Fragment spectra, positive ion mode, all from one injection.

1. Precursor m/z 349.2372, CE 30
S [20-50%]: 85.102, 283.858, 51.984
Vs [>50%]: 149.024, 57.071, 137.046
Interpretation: Tentatively 2-O-(8-methylnonyl) 1-O-propyl benzene-1,2-dicarboxylate, CCCOC(=O)c1ccccc1C(=O)OCCCCCCCC(C)C or a related isomer (C21H32O4, [M+H]+). Likely class: Benzene and substituted derivatives. Estimated probability 0.51. Retention time: 115 s.

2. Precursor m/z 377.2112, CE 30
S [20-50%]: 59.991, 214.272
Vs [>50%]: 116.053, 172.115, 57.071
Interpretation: Ion formula probably C18H37N2S3+. Estimated probability 0.67. Retention time: 118 s.
Possible structures for C18H36N2S3 [M+H]+ (probability): dibutylcarbamothioyl N,N-dibutylcarbamodithioate, CCCCN(CCCC)C(=S)SC(=S)N(CCCC)CCCC, p=30% | CC(C)CN(CC(C)C)C(=S)SC(=S)N(CC(C)C)CC(C)C, p=13% | something else, p=57%

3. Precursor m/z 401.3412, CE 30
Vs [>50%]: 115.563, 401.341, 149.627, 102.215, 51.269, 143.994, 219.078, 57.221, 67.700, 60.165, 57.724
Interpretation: The ion is C27H45O2+. This scan alone may not settle the call. Some main peaks are unassigned, so the spectrum may be mixed. Retention time: 119 s.

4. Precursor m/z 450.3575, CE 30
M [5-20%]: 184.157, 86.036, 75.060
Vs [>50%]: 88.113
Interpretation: Ion formula probably C27H48NO4+. This scan alone may not settle the call. Estimated probability 0.80. Retention time: 121 s.

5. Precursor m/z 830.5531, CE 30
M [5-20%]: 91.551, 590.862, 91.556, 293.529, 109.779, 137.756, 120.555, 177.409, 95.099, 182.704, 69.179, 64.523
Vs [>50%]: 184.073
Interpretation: Ion formula probably C44H81NO11P+. Estimated probability 0.84. Retention time: 123 s.

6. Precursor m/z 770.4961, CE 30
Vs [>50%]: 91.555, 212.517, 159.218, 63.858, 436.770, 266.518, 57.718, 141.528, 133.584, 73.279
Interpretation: Ion formula probably C39H74NNaO10P+. Another ion of the same compound would help confirm this. Some main peaks are unassigned, so the spectrum may be mixed. Retention time: 128 s.

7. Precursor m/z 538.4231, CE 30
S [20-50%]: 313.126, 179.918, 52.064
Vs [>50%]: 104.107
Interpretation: Probably LPC O-20:0, C28H60NO6P, as [M+H]+. Estimated probability 0.81. Retention time: 130 s.

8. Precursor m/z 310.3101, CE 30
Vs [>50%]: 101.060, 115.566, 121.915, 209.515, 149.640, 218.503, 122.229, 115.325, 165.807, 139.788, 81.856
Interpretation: Ion formula probably C20H40NO+. Some main peaks are unassigned, so the spectrum may be mixed. Retention time: 130 s.

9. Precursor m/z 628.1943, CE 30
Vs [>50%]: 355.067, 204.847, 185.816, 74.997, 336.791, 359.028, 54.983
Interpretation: Reads as siloxane background ion. This scan alone may not settle the call. Estimated probability 0.93. Retention time: 131 s.

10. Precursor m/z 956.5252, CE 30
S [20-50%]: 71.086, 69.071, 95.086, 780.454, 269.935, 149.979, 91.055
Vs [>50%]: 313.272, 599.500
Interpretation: Ion formula probably C45H84NO16P2+. Estimated probability 0.59. Retention time: 132 s.
Possible structures for C45H80O16P2 [M+NH4]+ (probability): CCCCCC=CCC=CCCCCCCCC(=O)OCC(COP(=O)(O)OC1C(O)C(O)C(O)C(OP(=O)(O)O)C1O)OC(=O)CCCCCCCC=CCC=CCCCCC, p=17% | CCC=CCC=CCC=CCC=CCCCCCCC(=O)OCC(COP(=O)(O)OC1C(O)C(O)C(O)C(OP(=O)(O)O)C1O)OC(=O)CCCCCCCCCCCCCCC, p=4% | PIP(16:0/20:4(5Z,8Z,11Z,14Z)), CCCCCC=CCC=CCC=CCC=CCCCC(=O)OC(COC(=O)CCCCCCCCCCCCCCC)COP(=O)(O)OC1C(O)C(O)C(O)C(OP(=O)(O)O)C1O, p=4% | something else, p=75%

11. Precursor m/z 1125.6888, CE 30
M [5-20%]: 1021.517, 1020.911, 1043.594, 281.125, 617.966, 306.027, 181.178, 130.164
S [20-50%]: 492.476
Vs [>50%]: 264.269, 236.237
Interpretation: C55H101N2O21+; most likely C55H100N2O21 as [M+H]+. No structure assigned. Retention time: 132 s.

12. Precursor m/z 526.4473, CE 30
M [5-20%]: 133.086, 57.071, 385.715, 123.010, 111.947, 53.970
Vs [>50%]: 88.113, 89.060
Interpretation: Not annotated. Retention time: 134 s.

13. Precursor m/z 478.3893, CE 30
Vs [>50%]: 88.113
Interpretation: The ion is C29H52NO4+. This scan alone may not settle the call. Estimated probability 0.95. Retention time: 134 s.

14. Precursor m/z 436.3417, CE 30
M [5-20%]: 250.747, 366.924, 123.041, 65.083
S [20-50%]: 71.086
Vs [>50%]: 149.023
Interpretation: Ion formula probably C26H46NO4+. Likely class: Benzene and substituted derivatives. Estimated probability 0.86. Retention time: 135 s.
Possible structures for C26H42O4 [M+NH4]+ (probability): Dinonyl phthalate, CCCCCCCCCOC(=O)c1ccccc1C(=O)OCCCCCCCCC, p=16% | Octyl decyl phthalate, CCCCCCCCCCOC(=O)c1ccccc1C(=O)OCCCCCCCC, p=5% | 2-(5-ethylhexadecan-6-yloxycarbonyl)benzoic acid, CCCCCCCCCCC(OC(=O)c1ccccc1C(=O)O)C(CC)CCCC, p=5% | 2-octadecoxycarbonylbenzoic acid, CCCCCCCCCCCCCCCCCCOC(=O)c1ccccc1C(=O)O, p=4% | 2-(6-ethylhexadecan-7-yloxycarbonyl)benzoic acid, CCCCCCCCCC(OC(=O)c1ccccc1C(=O)O)C(CC)CCCCC, p=4% | something else, p=66%

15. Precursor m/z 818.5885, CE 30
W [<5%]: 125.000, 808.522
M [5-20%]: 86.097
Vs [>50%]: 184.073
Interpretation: A weak lead: PC 36:2;O2, C44H84NO10P, [M+H]+. Estimated probability 0.65. Retention time: 135 s.

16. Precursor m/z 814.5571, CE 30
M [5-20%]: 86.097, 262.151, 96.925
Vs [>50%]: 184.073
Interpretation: Ion formula probably C44H81NO10P+. Likely class: Glycerophospholipids. Estimated probability 0.81. Retention time: 136 s.
Possible structures (probability): p-isopgf2-pc, CCCCCCCCCCCCCCCC(=O)OCC(COP(=O)([O-])OCC[N+](C)(C)C)OC(=O)CCCC=CCC1C(O)CC(O)C1C=CC(O)CCCCC as [M+H-H2O]+, p=24% | CCC=CCC(O)C=CC1C2CC(OO2)C1CC=CCCCC(=O)OC(COCCCCCCCCCCCCCCCC)COP(=O)([O-])OCC[N+](C)(C)C as [M+H]+, p=4% | CCCCCCCCCCCCCCC=COCC(COP(=O)([O-])OCC[N+](C)(C)C)OC(=O)CCCC=CCC1C(O)CC(=O)C1C=CC(O)CCCCC as [M+H]+, p=4% | something else, p=68%

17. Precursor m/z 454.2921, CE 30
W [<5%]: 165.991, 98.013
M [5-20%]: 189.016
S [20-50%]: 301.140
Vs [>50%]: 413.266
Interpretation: Ion formula probably C26H41NNaO4+. Another ion of the same compound would help confirm this. Estimated probability 0.68. Retention time: 137 s.

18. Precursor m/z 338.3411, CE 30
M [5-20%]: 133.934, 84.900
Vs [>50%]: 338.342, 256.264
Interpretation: Ion formula probably C22H44NO+. Estimated probability 0.88. Retention time: 137 s.
Possible structures for C22H43NO [M+H]+ (probability): N-cyclohexylhexadecanamide, CCCCCCCCCCCCCCCC(=O)NC1CCCCC1, p=27% | something else, p=73%

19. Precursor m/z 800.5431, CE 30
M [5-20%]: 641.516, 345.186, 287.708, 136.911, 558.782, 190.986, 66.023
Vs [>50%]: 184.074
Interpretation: Ion formula probably C43H79NO10P+. Estimated probability 0.71. Retention time: 137 s.

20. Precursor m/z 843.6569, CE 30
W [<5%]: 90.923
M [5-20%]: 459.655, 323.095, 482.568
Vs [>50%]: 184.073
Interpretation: Ion formula probably C47H92N2O8P+. Retention time: 137 s.

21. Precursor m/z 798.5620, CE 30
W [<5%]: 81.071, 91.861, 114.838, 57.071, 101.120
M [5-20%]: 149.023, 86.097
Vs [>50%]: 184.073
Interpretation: Probably PC 36:4;O, C44H80NO9P, as [M+H]+. Estimated probability 0.80. Retention time: 140 s.

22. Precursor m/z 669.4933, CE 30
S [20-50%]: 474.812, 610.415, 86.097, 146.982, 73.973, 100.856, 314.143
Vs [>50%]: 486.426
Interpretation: Ion formula probably C35H71N2NaO6P+. Likely class: Sphingolipids. Estimated probability 0.60. Retention time: 140 s.

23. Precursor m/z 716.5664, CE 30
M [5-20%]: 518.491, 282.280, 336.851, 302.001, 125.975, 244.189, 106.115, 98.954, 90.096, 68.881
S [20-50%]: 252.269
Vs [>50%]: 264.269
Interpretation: Probably HexCer 34:1;O3, C40H77NO9, as [M+H]+. Estimated probability 0.71. Retention time: 142 s.

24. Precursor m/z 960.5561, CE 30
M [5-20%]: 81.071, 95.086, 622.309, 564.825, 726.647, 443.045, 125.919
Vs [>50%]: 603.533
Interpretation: Ion formula probably C45H88NO16P2+. Retention time: 143 s.

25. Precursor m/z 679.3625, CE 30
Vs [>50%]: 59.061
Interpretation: Ion formula probably C35H57N2O7P2+. Another ion of the same compound would help confirm this. Estimated probability 0.87. Retention time: 143 s.

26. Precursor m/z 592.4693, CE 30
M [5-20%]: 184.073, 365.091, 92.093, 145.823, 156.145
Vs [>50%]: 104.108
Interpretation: Probably LPC O-24:1, C32H66NO6P, as [M+H]+. Estimated probability 0.80. Retention time: 145 s.

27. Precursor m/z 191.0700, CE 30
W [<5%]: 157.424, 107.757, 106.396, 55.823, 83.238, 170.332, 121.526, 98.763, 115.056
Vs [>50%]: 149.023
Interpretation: Precursor loses C3H6 to 149.023. The ion is C11H11O3+. This scan alone may not settle the call. Estimated probability 0.97. Retention time: 145 s.
Possible structures for C11H12O4 [M+H-H2O]+ (probability): 2-propoxycarbonylbenzoic acid, CCCOC(=O)c1ccccc1C(=O)O, p=36% | something else, p=64%

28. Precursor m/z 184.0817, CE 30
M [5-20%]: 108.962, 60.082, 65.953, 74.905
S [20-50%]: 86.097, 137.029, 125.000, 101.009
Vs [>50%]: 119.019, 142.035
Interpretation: Precursor loses C3H6 to 142.035. Retention time: 146 s.

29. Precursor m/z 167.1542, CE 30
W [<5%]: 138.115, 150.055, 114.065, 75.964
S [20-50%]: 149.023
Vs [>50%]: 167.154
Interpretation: Ion formula probably C10H19N2+. Retention time: 146 s.

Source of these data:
Sample origin: Homo sapiens
Instrument: Thermo Q Exactive Orbitrap
Study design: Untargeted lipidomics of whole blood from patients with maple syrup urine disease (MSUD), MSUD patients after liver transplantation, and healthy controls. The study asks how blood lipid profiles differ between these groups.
Material: whole blood
Method: reversed-phase C18, positive mode
Extract: methanol
Clinical group: MSUD after liver transplant
Run details: disease state: MSUD with transplant
Data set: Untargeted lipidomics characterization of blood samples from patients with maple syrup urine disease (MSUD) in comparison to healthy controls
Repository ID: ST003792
